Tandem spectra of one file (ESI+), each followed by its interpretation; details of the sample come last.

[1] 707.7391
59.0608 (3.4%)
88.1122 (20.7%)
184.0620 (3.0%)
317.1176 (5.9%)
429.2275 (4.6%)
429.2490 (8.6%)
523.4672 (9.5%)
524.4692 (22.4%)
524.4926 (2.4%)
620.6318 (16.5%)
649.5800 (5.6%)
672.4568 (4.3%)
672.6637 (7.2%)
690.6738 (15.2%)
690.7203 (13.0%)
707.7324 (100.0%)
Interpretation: Fragments with one fitting formula: 88.1122 C5H14N+, 59.0608 C2H7N2+. Retention 529 s.

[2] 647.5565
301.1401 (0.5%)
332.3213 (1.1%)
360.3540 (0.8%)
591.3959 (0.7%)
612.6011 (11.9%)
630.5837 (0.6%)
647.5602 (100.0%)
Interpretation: Best ion formula, uncertain: C39H76NaO5+. Retention 530 s.

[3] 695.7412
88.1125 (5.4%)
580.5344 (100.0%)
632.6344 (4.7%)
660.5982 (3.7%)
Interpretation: Reads as inorganic or metal-containing ion. Retention 536 s.

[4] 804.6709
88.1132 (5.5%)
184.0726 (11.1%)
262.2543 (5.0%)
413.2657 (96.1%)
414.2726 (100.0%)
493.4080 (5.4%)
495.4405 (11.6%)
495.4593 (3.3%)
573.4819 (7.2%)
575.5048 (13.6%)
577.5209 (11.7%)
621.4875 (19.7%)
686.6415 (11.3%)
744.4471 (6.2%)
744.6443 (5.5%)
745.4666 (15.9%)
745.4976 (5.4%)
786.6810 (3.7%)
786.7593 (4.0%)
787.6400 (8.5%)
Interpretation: Best ion formula, uncertain: C49H90NO7+. This spectrum alone may not be enough to confirm it. Retention 544 s.

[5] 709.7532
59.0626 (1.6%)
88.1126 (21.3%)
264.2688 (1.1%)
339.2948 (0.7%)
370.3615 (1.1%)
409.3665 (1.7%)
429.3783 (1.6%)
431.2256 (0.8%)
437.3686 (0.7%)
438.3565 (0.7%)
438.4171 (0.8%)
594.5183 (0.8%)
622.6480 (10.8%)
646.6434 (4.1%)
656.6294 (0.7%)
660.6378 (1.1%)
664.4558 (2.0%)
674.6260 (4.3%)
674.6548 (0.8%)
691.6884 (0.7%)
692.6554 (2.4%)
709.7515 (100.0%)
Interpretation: Fragments with one fitting formula: 88.1126 C5H14N+. Formula candidates: C46H97N2O2+ (35% of fragment height). Retention 546 s.

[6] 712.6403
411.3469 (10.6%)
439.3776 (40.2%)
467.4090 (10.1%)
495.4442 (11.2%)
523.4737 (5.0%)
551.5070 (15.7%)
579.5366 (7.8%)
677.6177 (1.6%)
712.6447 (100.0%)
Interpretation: Best ion formula, uncertain: C43H86NO6+. Retention 569 s.
Peaks: m/z 712.6447 C43H86NO6+ (precursor); m/z 579.5366 C37H71O4+; m/z 523.4737 C33H63O4+; m/z 467.4090 C29H55O4+; m/z 439.3776 C27H51O4+; m/z 411.3469 C25H47O4+

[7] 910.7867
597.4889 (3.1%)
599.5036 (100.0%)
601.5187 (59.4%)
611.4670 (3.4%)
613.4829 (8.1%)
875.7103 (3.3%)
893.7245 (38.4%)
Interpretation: C58H104NO6+; most likely C58H100O6 as [M+NH4]+. No structure assigned. Retention 572 s.
Peaks: m/z 613.4829 C39H65O5+; m/z 601.5187 C39H69O4+; m/z 599.5036 C39H67O4+

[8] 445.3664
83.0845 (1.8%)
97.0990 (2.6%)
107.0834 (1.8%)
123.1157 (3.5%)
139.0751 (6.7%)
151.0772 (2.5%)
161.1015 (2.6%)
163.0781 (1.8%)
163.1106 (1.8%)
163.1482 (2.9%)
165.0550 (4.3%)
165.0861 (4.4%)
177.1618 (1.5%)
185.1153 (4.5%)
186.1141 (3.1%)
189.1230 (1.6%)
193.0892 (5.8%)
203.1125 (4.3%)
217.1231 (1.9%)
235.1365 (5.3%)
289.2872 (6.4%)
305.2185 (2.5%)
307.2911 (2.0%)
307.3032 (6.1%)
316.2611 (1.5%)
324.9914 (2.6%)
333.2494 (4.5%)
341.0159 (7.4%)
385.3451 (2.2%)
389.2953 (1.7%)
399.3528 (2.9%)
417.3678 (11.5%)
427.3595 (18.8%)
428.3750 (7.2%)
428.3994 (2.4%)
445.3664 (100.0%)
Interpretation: Precursor loses C2H4O2 to 385.3451. Fragments with one fitting formula: 163.1482 C12H19+. Retention 574 s.

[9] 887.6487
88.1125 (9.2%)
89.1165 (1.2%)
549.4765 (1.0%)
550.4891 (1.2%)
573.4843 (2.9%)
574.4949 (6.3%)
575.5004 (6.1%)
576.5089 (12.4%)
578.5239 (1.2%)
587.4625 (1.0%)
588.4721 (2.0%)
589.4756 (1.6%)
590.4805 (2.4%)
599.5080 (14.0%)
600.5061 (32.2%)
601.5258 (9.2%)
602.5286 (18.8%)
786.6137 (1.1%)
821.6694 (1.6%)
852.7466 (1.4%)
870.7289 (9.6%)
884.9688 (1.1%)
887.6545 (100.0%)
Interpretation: Best ion formula, uncertain: C55H92KO6+. Retention 577 s.
Peaks: m/z 887.6545 C55H92KO6+ (precursor); m/z 821.6694 C53H89O6+ loss of C2H3K; m/z 602.5286 C39H70O4+•; m/z 600.5061 C41H69K+•; m/z 589.4756 C39H66KO+; m/z 576.5089 C37H68O4+•; m/z 575.5004 C37H67O4+; m/z 574.4949 C37H66O4+•; m/z 573.4843 C37H65O4+

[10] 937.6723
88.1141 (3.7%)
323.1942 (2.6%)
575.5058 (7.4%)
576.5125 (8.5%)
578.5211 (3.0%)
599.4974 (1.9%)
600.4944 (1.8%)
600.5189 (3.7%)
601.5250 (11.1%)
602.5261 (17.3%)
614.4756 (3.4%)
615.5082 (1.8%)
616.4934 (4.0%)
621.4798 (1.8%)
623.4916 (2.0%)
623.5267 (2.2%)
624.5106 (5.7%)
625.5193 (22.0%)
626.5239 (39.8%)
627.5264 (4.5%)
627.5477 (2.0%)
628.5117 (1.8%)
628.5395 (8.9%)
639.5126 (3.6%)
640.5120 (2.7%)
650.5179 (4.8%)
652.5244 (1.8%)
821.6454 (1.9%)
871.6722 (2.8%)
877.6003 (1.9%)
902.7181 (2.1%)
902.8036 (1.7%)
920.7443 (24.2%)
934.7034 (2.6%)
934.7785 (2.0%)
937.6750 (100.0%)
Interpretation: Best ion formula, uncertain: C59H94KO6+. Retention 578 s.
Peaks: m/z 937.6750 C59H94KO6+ (precursor); m/z 650.5179 C45H71K+•; m/z 628.5395 C41H72O4+•; m/z 626.5239 C41H70O4+•; m/z 623.5267 C38H71O6+; m/z 623.4916 C43H68K+; m/z 621.4798 C43H66K+; m/z 615.5082 C38H72KO3+; m/z 602.5261 C39H70O4+•; m/z 599.4974 C41H68K+; m/z 576.5125 C37H68O4+•; m/z 575.5058 C37H67O4+

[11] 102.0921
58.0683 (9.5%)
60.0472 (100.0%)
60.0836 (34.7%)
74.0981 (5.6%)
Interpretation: Best ion formula, uncertain: C5H12NO+. Much of the strong signal is not assigned to this ion. Retention 581 s.

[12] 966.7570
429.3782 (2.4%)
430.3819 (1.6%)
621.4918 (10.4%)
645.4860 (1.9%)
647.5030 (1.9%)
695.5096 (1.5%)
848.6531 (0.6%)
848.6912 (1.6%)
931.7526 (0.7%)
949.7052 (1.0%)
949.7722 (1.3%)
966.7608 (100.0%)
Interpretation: Best ion formula, uncertain: C63H100NO6+. Retention 583 s.
Peaks: m/z 966.7608 C63H100NO6+ (precursor); m/z 848.6912 C58H90NO3+; m/z 848.6531 C57H86NO4+; m/z 695.5096 C43H69NO6+•; m/z 647.5030 C43H67O4+; m/z 645.4860 C43H65O4+; m/z 621.4918 C44H63NO+•; m/z 430.3819 C29H50O2+•

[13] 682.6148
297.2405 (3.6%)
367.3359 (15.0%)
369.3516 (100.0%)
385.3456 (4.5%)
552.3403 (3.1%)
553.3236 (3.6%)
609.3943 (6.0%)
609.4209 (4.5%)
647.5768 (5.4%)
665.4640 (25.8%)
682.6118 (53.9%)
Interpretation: Likely the lipid CE 18:2;O (C45H76O3, [M+NH4]+). Retention 589 s.
Peaks: m/z 682.6118 C45H80NO3+ (precursor); m/z 647.5768 C45H75O2+ loss of H2O + NH3; m/z 385.3456 C27H45O+; m/z 369.3516 C27H45+; m/z 367.3359 C27H43+

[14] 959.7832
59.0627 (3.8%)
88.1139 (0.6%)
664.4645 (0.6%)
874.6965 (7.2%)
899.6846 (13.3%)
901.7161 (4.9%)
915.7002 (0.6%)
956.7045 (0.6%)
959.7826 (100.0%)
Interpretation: Best ion formula, uncertain: C61H103N2O6+. This ion alone may not settle the call. Retention 590 s.

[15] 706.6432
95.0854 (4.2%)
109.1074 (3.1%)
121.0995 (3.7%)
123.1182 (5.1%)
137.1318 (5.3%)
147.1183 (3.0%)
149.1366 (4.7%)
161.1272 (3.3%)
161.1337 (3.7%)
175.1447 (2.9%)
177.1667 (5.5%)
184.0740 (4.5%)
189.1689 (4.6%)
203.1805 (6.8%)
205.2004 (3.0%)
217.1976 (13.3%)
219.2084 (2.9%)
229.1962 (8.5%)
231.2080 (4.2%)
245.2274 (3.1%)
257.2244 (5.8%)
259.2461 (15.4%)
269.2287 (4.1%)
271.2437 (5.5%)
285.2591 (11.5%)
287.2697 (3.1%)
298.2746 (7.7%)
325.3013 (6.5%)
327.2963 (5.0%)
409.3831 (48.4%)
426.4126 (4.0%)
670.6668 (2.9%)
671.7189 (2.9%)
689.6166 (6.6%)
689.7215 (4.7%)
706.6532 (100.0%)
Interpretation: Precursor loses NH3 to 689.6166. Fragments with one fitting formula: 137.1318 C10H17+, 95.0854 C7H11+. Retention 592 s.

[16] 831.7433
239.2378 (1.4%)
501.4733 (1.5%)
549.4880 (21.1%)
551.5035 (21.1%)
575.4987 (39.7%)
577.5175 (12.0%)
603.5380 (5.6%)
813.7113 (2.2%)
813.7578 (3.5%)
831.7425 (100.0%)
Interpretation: Composition C53H99O6+; not identified further. Class: Glycerolipids. Retention 620 s.
Peaks: m/z 831.7425 C53H99O6+ (precursor); m/z 603.5380 C39H71O4+; m/z 577.5175 C37H69O4+; m/z 551.5035 C35H67O4+; m/z 549.4880 C35H65O4+

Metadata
Organism or sample type: Homo sapiens
Study design: Plasma from bariatric weight loss clinic patients with different glycemic status (normoglycemic, pre-diabetic, diabetic) and with or without neuropathy was profiled by untargeted metabolomics. The design allows comparing glycemic groups and neuropathy status.
Method: reversed-phase LC-MS positive mode QTOF
Clinical group: pre-diabetic
Material: plasma
Neuropathy: present
Dataset: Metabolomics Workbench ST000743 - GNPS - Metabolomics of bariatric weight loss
Tags: Metabolomics Workbench, ST000743, MS analysis
